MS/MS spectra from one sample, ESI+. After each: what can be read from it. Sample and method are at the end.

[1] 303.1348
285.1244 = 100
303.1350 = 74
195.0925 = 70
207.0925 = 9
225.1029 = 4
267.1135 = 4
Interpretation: Losses from the precursor: H2O to 285.1244. Fragment formulas: 285.1244 C16H17N2O3+, 225.1029 C14H13N2O+, 207.0925 C14H11N2+, 195.0925 C13H11N2+. Tentatively Aspergillspin B, OCC(O)C(O)CC(O)c1nccc2c1[nH]c1ccccc12 (C16H18N2O4, [M+H]+). RT 2.5 min.
Candidates for C16H18N2O4 [M+H]+, with the chance of each: Aspergillspin B, OCC(O)C(O)CC(O)c1nccc2c1[nH]c1ccccc12 (0.54) | none of these (0.46)

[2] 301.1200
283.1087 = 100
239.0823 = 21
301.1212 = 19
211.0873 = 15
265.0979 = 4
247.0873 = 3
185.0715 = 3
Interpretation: Losses from the precursor: H2O to 283.1087. Fragment formulas: 283.1087 C16H15N2O3+, 239.0823 C14H11N2O2+, 211.0873 C13H11N2O+. Tentatively 3,4,5-trihydroxy-1-(9H-pyrido[3,4-b]indol-1-yl)pentan-1-one, O=C(CC(O)C(O)CO)c1nccc2c1[nH]c1ccccc12 (C16H16N2O4, [M+H]+). Likely class: Harmala alkaloids. RT 2.5 min.
Candidates for C16H16N2O4 [M+H]+, with the chance of each: 3,4,5-trihydroxy-1-(9H-pyrido[3,4-b]indol-1-yl)pentan-1-one, O=C(CC(O)C(O)CO)c1nccc2c1[nH]c1ccccc12 (0.64) | 3,4,5-trihydroxy-2-(9H-pyrido[3,4-b]indol-1-yl)pentanal, O=CC(c1nccc2c1[nH]c1ccccc12)C(O)C(O)CO (0.03) | none of these (0.33)

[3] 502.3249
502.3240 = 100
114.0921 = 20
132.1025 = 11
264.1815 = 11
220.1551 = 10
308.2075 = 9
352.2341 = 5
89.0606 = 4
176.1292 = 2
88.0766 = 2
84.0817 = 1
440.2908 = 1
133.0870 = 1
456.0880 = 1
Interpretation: Fragments: 132.1025 C6H14NO2+, 114.0921 C6H12NO+. Ion formula probably C22H48NO11+. RT 2.5 min.

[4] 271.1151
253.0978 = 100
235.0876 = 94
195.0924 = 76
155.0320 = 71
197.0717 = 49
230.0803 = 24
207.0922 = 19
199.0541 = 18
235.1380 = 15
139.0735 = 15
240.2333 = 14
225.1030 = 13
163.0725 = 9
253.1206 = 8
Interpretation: Losses from the precursor: HCl to 235.1380, C5H8O4 to 139.0735. No confident formula. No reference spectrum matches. RT 2.6 min.

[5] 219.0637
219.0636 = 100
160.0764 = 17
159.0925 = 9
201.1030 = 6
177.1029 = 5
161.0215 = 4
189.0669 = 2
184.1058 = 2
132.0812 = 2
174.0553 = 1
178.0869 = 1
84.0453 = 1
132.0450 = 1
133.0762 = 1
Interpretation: Ion formula probably C10H12NaO4+. RT 2.6 min.

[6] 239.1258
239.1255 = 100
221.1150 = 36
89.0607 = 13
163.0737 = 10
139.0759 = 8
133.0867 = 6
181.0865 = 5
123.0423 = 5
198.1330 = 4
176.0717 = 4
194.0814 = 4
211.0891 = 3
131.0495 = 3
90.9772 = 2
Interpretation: Losses from the precursor: H2O to 221.1150. Fragments: 163.0737 C8H12NaO2+, 89.0607 C4H9O2+. Ion C11H20NaO4+, likely [M+Na]+ of C11H20O4; structure open. RT 2.6 min.

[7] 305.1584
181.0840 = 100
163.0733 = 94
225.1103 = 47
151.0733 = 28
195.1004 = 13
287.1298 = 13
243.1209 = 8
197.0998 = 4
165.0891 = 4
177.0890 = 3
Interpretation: Candidate ion formulas, none certain: C12H26NaO7+, score 0.50. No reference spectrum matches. RT 2.6 min.

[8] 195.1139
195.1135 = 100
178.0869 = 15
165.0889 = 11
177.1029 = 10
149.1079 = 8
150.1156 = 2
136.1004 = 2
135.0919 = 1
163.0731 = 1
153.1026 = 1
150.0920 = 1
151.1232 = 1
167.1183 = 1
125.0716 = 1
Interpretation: Losses from the precursor: NH3 to 178.0869, H2O to 177.1029, CH2O2 to 149.1079, C2H4O2 to 135.0919. Ion formula probably C10H15N2O2+. Another ion of the same compound would help confirm this. RT 2.6 min.

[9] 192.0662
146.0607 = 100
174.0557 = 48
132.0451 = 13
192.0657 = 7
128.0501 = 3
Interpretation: Losses from the precursor: H2O to 174.0557, CH2O2 to 146.0607, C2H4O2 to 132.0451. Peaks explained: 174.0557 C10H8NO2+, 146.0607 C9H8NO+, 132.0451 C8H6NO+. Likely (2-oxo-2,3-dihydro-1H-indol-3-yl)acetic acid, O=C(O)CC1C(O)=Nc2ccccc21 (C10H9NO3, [M+H]+). Likely class: Indoles and derivatives. RT 2.6 min.
Candidates for C10H9NO3 [M+H]+, with the chance of each: (2-oxo-2,3-dihydro-1H-indol-3-yl)acetic acid, O=C(O)CC1C(O)=Nc2ccccc21 (0.78) | 4-hydroxy-1,2-dihydroquinoline-2-carboxylic acid, O=C(O)C1C=C(O)c2ccccc2N1 (0.03) | none of these (0.19)

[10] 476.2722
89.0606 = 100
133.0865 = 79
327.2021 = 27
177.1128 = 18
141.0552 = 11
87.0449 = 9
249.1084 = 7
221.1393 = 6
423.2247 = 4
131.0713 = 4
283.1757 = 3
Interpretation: Fragments: 327.2021 C14H31O8+, 177.1128 C8H17O4+, 141.0552 C7H9O3+, 133.0865 C6H13O3+, 89.0606 C4H9O2+, 87.0449 C4H7O2+. Ion C19H42NO12+, likely [M+NH4]+ of C19H38O12; structure open. RT 2.6 min.
Candidates for C19H38O12 [M+NH4]+, with the chance of each: OCCOCCOCCOCCOCCOCCOCCOC1OCC(O)C(O)C1O (in silico) (0.14) | OCCOCCOCCOCCOCCOCCOCCOC1OC(CO)C(O)C1O (in silico) (0.03) | none of these (0.83)

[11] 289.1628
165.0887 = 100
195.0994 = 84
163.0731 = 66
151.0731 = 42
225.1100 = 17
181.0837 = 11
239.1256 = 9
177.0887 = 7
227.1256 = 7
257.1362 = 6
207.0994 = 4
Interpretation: Fragments: 239.1256 C9H15N6O2+, 227.1256 C8H15N6O2+, 225.1100 C8H13N6O2+, 195.0994 C7H11N6O+, 165.0887 C5H13N2O4+, 163.0731 C5H11N2O4+. [M+H]+ of C10H20N6O4; a weak lead is COCNc1nc(NCOC)nc(N(CO)COC)n1 or something close to it. Likely class: Organooxygen compounds. RT 2.6 min.
Candidates for C10H20N6O4 [M+H]+, with the chance of each: COCNc1nc(NCOC)nc(N(CO)COC)n1 (0.33) | COCN(CO)c1nc(N)nc(N(COC)COC)n1 (0.23) | none of these (0.44)

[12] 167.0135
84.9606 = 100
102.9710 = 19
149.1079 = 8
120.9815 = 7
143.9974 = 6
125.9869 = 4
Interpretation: Likely inorganic or metal-containing ion. RT 2.6 min.

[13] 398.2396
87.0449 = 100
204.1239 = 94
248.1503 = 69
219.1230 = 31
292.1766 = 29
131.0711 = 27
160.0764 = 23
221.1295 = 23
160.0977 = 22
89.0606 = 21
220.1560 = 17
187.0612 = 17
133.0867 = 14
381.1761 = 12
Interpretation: Fragment formulas: 248.1503 C11H22NO5+, 219.1230 C10H19O5+, 204.1239 C9H18NO4+, 87.0449 C4H7O2+. Ion formula probably C17H36NO9+. RT 2.6 min.

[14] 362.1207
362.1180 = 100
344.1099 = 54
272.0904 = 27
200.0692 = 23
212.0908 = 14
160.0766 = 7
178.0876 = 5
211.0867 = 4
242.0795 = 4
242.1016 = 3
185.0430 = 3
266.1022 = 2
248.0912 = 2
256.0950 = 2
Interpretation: Losses from the precursor: H2O to 344.1099. Candidate ion formulas, none certain: C13H20N3O9+, score 0.64. The first would be C13H19N3O9 as [M+H]+. Assuming C13H20N3O9+: fragment formulas: 344.1099 C13H18N3O8+, 178.0876 C10H12NO2+, 160.0766 C10H10NO+. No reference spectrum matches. RT 2.7 min.

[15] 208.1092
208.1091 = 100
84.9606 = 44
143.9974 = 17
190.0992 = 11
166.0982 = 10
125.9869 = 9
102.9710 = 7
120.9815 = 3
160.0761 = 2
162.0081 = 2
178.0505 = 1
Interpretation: Losses from the precursor: H2O to 190.0992, C2H2O to 166.0982. Small ions: 166.0982 C8H12N3O+. No confident formula. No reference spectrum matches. RT 2.7 min.

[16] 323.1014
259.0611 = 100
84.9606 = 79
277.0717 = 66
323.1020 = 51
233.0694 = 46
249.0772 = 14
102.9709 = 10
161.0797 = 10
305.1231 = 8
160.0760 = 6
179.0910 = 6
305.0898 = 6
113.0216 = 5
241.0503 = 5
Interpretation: Fragment formulas: 241.0503 C14H9O4+, 233.0694 C13H10N2NaO+, 160.0760 C10H10NO+, 113.0216 C3H6NaO3+. Ion formula probably C16H16N2NaO4+. RT 2.7 min.

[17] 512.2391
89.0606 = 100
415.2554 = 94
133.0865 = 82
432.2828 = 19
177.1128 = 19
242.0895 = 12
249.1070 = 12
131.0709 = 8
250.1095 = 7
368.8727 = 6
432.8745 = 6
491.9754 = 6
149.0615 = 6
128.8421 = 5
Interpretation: Losses from the precursor: SO3 to 432.2828. Likely O=S(=O)(O)OCCOCCOCCOCCOCCOCCOCCOCCOCCO (C18H38O13S, [M+NH4]+). Likely class: Organic sulfuric acids and derivatives. RT 2.7 min.
Candidates for C18H38O13S [M+NH4]+, with the chance of each: O=S(=O)(O)OCCOCCOCCOCCOCCOCCOCCOCCOCCO (0.70) | none of these (0.30)

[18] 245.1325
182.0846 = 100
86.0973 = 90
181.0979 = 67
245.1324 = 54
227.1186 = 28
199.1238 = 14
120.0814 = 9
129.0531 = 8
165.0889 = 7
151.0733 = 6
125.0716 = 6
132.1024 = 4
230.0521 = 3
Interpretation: Small ions: 125.0716 C6H9N2O+, 86.0973 C5H12N+. No confident formula. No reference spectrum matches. RT 2.7 min.

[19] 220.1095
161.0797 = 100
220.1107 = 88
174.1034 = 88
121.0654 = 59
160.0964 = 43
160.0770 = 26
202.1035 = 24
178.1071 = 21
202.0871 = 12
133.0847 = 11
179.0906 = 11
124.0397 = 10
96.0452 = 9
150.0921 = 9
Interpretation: Losses from the precursor: CH2O2 to 174.1034. Ion formula probably C11H14N3O2+. A better scan would help confirm this. RT 2.7 min.

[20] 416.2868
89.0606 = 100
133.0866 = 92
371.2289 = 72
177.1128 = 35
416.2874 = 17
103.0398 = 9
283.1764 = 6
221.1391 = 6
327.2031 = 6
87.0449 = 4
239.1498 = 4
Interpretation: Losses from the precursor: C2H7N to 371.2289. Fragment formulas: 371.2289 C16H35O9+, 177.1128 C8H17O4+, 133.0866 C6H13O3+, 89.0606 C4H9O2+. Ion C18H42NO9+, likely [M+NH4]+ of C18H38O9; structure open. Likely class: Organooxygen compounds. RT 2.7 min.
Candidates for C18H38O9 [M+NH4]+, with the chance of each: 3,6,9,12,15,18,21,24-octaoxahexacosan-1-ol, CCOCCOCCOCCOCCOCCOCCOCCOCCO (0.41) | none of these (0.59)

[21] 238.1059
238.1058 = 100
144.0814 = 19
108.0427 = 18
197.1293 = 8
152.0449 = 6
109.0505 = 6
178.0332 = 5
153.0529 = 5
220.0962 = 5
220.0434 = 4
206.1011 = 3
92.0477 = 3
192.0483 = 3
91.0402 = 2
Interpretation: Losses from the precursor: H2O to 220.0962, C6H10O4 to 92.0477. Peaks explained: 220.0962 C10H15NNaO3+, 153.0529 C6H10NaO3+, 144.0814 C10H10N+, 109.0505 C3H9O4+, 108.0427 C4H7NNaO+, 92.0477 C4H7NNa+. Ion formula probably C10H17NNaO4+. RT 2.7 min.

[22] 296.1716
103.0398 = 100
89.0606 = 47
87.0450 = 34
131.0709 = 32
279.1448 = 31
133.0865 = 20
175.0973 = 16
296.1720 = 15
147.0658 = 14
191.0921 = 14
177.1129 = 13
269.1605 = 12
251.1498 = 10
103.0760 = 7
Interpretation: Losses from the precursor: NH3 to 279.1448, HCN to 269.1605, CH3NO to 251.1498. Fragments: 103.0398 C4H7O3+, 89.0606 C4H9O2+. Tentatively 1,4,7,10,13,16-hexaoxacyclooctadecan-2-one, O=C1COCCOCCOCCOCCOCCO1 (C12H22O7, [M+NH4]+). RT 2.8 min.
Candidates for C12H22O7 [M+NH4]+, with the chance of each: 1,4,7,10,13,16-hexaoxacyclooctadecan-2-one, O=C1COCCOCCOCCOCCOCCO1 (0.66) | none of these (0.34)

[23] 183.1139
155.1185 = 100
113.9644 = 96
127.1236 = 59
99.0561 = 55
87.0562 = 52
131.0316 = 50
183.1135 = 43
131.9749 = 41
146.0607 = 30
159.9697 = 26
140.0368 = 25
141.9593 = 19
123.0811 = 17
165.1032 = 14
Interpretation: Losses from the precursor: H2O to 165.1032, CO to 155.1185. Fragment formulas: 155.1185 C8H15N2O+, 127.1236 C7H15N2+. Ion formula probably C9H15N2O2+. Likely class: Carboxylic acids and derivatives. RT 2.8 min.

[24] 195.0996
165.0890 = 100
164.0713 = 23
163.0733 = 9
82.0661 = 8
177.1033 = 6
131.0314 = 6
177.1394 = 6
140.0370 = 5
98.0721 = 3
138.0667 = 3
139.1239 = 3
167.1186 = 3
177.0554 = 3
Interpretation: Losses from the precursor: CH2O to 165.0890. No confident formula. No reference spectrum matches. RT 2.8 min.

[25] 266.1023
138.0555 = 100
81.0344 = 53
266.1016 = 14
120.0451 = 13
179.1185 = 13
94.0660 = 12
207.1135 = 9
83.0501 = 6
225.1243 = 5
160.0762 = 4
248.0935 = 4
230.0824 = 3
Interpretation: Losses from the precursor: C6H10O4 to 120.0451. Main product ions: 138.0555 C7H8NO2+, 120.0451 C7H6NO+, 94.0660 C6H8N+, 81.0344 C5H5O+. Ion formula probably C13H16NO5+. RT 2.8 min.

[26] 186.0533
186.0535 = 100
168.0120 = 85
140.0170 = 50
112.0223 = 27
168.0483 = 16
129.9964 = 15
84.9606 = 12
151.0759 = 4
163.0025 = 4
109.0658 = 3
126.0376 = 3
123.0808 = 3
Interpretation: Ion formula probably C9H9NNaO2+. Another ion of the same compound would help confirm this. RT 2.8 min.

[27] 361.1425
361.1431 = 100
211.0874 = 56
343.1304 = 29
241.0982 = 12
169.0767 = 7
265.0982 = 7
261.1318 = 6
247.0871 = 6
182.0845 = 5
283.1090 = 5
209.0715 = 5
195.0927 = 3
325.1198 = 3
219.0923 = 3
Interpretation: Ion formula probably C19H17N6O2+. RT 2.8 min.

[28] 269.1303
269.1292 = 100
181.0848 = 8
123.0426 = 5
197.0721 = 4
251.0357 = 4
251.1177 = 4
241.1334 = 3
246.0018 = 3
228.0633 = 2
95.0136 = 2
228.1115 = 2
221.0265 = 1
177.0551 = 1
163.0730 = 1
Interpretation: Ion formula probably C16H17N2O2+. Another ion of the same compound would help confirm this. RT 2.8 min.

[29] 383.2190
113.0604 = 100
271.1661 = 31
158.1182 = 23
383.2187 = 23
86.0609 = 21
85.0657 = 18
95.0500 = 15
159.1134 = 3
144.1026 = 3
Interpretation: Peaks explained: 271.1661 C13H23N2O4+, 158.1182 C8H16NO2+, 113.0604 C6H9O2+, 86.0609 C4H8NO+. Ion formula probably C19H31N2O6+. RT 2.8 min.

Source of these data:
The study covers: Epicoccum, Bacillus
MS platform: Q Exactive
Preparation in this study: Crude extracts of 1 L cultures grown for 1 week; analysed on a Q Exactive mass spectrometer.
Study design: Crude extracts of fungal and bacterial strains isolated from citrus trees under high citrus greening (HLB) pressure were profiled by LC-MS. All strains inhibited Liberibacter crescens in vitro. The design has no replicated comparison groups.
Run details: material: crude extract of culture; setting: light; time: 1 week
Data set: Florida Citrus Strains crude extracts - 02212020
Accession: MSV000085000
